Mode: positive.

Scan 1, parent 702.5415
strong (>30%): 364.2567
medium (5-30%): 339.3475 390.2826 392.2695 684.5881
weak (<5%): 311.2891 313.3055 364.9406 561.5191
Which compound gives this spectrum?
Ion formula C39H77NO7P+; adduct and structure open. This scan alone may not settle the call. Some main peaks are unassigned, so the spectrum may be mixed. Observed at 21.6 min.

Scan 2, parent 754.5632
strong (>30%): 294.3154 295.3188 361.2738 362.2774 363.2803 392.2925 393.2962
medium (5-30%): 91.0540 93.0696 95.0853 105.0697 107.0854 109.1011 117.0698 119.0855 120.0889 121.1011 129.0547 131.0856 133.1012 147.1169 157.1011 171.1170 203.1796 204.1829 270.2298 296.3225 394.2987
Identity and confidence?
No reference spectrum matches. No formula scored well. Fragments with one fitting formula: 171.1170 C13H15+, 157.1011 C12H13+, 147.1169 C11H15+, 133.1012 C10H13+, 131.0856 C10H11+, 129.0547 C6H9O3+, 121.1011 C9H13+, 119.0855 C9H11+, 117.0698 C9H9+, 109.1011 C8H13+, 107.0854 C8H11+, 105.0697 C8H9+, 95.0853 C7H11+, 93.0696 C7H9+, 91.0540 C7H7+. Often a marker: 91.0540 (benzyl or tropylium); isomers are possible. Observed at 21.7 min.

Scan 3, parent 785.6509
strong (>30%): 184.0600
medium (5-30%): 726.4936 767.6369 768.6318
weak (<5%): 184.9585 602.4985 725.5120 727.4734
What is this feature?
Ion formula probably C45H90N2O6P+. Observed at 21.8 min.

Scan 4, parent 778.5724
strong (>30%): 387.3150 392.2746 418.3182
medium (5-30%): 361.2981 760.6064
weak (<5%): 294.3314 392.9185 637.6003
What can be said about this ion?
Ion formula probably C45H81NO7P+. This scan alone may not settle the call. Observed at 21.8 min.

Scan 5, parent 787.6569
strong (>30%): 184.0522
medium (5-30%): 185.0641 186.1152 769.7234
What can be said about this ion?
A weak lead: SM 40:2;O2, C45H89N2O6P, [M+H]+. The selected precursor is its M+2 isotope peak. Observed at 21.8 min.

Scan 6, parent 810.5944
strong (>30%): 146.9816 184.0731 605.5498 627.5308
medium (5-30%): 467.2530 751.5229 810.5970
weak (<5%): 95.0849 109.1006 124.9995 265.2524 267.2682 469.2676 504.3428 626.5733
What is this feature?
Ion formula C44H86NNaO8P+; adduct and structure open. This scan alone may not settle the call. Observed at 21.9 min.
Peaks: 146.9816 = C2H5NaO4P+; 467.2530 = C23H41NaO6P+; 605.5498 = C39H73O4+; 627.5308 = C39H72NaO4+; 751.5229 = C41H77NaO8P+; 810.5970 = C44H86NNaO8P+ precursor

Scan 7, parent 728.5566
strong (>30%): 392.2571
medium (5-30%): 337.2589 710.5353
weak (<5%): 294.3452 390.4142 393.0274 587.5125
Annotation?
A weak lead: PE O-36:3, C41H78NO7P, [M+H]+. This scan alone may not settle the call. Observed at 21.9 min.

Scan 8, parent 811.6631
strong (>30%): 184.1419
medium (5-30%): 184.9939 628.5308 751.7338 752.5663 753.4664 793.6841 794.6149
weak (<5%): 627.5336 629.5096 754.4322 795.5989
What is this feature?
Ion formula probably C47H92N2O6P+. This scan alone may not settle the call. Some main peaks are unassigned, so the spectrum may be mixed. Observed at 21.9 min.

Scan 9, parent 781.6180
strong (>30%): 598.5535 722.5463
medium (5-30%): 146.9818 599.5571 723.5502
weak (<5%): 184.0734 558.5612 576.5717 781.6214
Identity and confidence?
Ion C43H87N2NaO6P+, likely [M+Na]+ of C43H87N2O6P; structure open. Likely class: Sphingolipids. Observed at 21.9 min.
Peaks: 146.9818 = C2H5NaO4P+; 722.5463 = C40H78NNaO6P+; 781.6214 = C43H87N2NaO6P+ precursor

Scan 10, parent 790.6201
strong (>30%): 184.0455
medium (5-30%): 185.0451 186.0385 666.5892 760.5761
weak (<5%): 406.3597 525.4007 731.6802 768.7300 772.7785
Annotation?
Ion formula probably C44H87NO8P+. The selected precursor is its M+2 isotope peak. Observed at 22.1 min.

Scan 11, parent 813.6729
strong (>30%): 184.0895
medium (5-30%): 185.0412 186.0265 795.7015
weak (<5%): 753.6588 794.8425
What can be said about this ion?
Ion formula probably C47H92N2O6P+. The selected precursor is its M+2 isotope peak. Observed at 22.1 min.

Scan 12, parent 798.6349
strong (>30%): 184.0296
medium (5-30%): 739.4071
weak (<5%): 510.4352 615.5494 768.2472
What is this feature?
Ion formula C46H89NO7P+; adduct and structure open. This scan alone may not settle the call. Observed at 22.1 min.

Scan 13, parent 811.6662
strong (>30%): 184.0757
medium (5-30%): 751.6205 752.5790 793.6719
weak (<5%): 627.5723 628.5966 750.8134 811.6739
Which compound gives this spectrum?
Probably SM 42:3;O2, C47H91N2O6P, as [M+H]+. Observed at 22.3 min.
Peaks: 184.0757 = C12H10NO+; 751.6205 = C45H86NO5P+•; 811.6739 = C47H92N2O6P+ precursor

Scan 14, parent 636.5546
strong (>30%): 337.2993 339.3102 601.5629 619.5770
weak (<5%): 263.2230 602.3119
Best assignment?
Reads as inorganic or metal-containing ion. Observed at 22.4 min.

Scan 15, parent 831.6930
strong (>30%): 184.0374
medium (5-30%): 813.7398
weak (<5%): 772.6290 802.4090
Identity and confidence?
Ion C47H96N2O7P+, likely [M+H]+ of C47H95N2O7P; structure open. This scan alone may not settle the call. Observed at 22.4 min.
Peaks: 184.0374 = C4H11NO5P+

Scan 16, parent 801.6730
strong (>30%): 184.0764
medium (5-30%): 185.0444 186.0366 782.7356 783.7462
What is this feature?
Probably SM 41:2;O2, C46H91N2O6P, as [M+H]+. The selected precursor is its M+2 isotope peak. Observed at 22.4 min.

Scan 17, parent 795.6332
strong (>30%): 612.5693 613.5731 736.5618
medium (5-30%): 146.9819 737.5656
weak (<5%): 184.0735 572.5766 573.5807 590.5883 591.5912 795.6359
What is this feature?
Ion C44H89N2NaO6P+, likely [M+Na]+ of C44H89N2O6P; structure open. Observed at 22.5 min.
Peaks: 146.9819 = C2H5NaO4P+; 736.5618 = C41H80NNaO6P+; 795.6359 = C44H89N2NaO6P+ precursor

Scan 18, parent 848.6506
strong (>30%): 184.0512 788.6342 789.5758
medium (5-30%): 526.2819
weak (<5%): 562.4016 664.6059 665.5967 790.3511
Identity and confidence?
Ion formula probably C50H91NO7P+. This scan alone may not settle the call. Observed at 22.6 min.
Peaks: 789.5758 = C47H82O7P+

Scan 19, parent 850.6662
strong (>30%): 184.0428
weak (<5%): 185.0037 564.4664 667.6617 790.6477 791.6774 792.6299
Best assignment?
Ion formula C50H93NO7P+; adduct and structure open. Likely class: Glycerophospholipids. This scan alone may not settle the call. Observed at 22.7 min.

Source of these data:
Sample origin: Homo sapiens
This injection: material: plasma; method: LC-MS positive mode, Orbitrap Velos, CSH column; extract: modified Folch chloroform/methanol
Data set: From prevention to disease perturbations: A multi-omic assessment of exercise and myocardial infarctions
